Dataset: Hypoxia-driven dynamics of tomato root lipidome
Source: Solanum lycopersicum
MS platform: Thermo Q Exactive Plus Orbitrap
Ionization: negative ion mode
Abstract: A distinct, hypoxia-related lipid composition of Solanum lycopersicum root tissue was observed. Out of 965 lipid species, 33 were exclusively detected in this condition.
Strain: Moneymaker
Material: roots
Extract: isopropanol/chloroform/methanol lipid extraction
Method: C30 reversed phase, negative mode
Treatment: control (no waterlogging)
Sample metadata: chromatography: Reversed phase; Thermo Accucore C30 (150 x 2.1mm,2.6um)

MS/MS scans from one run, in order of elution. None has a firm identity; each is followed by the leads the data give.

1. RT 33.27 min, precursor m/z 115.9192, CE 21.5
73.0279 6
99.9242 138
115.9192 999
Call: Reads as inorganic or metal-containing ion. A better scan would help confirm this. Confidence 0.78.

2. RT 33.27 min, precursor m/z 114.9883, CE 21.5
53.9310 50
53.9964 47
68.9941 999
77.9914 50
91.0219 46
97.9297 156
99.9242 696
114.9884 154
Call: Reads as inorganic or metal-containing ion. A better scan would help confirm this. Confidence 0.78.

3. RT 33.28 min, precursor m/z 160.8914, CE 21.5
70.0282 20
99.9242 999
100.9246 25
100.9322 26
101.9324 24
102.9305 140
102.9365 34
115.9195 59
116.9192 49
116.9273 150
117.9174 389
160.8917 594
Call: Reads as inorganic or metal-containing ion. Confidence 0.80. The spectrum may be mixed.

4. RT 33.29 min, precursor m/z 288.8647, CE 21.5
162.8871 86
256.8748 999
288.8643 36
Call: Reads as inorganic or metal-containing ion. A better scan would help confirm this. Confidence 0.78.

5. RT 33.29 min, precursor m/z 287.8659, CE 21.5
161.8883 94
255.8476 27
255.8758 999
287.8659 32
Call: Reads as inorganic or metal-containing ion. A better scan would help confirm this. Confidence 0.78.

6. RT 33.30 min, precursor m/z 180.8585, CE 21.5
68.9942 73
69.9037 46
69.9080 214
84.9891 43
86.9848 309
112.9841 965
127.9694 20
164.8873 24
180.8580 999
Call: Reads as inorganic or metal-containing ion. Confidence 0.80. The spectrum may be mixed.

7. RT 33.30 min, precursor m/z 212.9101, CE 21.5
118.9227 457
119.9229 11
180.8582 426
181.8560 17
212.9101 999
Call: Reads as inorganic or metal-containing ion. Confidence 0.80.

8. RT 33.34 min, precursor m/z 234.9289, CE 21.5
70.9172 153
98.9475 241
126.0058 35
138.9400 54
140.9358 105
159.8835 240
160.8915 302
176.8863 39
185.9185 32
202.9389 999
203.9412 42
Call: Reads as inorganic or metal-containing ion. Confidence 0.80.

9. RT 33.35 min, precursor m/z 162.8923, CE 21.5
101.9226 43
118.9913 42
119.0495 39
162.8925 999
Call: Reads as inorganic or metal-containing ion. A better scan would help confirm this. Confidence 0.78.

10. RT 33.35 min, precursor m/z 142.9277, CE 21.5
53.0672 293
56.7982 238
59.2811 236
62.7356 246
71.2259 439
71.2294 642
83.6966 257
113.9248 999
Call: Reads as inorganic or metal-containing ion. A better scan would help confirm this. Confidence 0.78. The spectrum may be mixed.

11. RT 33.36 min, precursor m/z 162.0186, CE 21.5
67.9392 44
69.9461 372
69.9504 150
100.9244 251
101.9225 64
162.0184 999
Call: Reads as inorganic or metal-containing ion. A better scan would help confirm this. Confidence 0.78.

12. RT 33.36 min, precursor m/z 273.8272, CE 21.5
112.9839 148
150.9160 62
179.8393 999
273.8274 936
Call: Reads as inorganic or metal-containing ion. A better scan would help confirm this. Confidence 0.78.

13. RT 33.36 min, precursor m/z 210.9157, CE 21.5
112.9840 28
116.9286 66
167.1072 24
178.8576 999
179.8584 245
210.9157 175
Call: Reads as inorganic or metal-containing ion. Confidence 0.80. The spectrum may be mixed.

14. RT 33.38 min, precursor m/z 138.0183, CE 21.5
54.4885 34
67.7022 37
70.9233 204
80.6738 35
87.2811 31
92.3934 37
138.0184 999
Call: Reads as inorganic or metal-containing ion. A better scan would help confirm this. Confidence 0.78.

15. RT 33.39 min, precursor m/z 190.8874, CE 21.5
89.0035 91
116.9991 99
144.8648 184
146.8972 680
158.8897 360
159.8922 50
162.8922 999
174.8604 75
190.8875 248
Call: Reads as inorganic or metal-containing ion. Confidence 0.80.

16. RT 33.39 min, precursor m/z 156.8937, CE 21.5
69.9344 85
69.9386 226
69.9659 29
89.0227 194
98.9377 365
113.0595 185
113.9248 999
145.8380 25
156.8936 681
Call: Reads as inorganic or metal-containing ion. Confidence 0.80. The spectrum may be mixed.
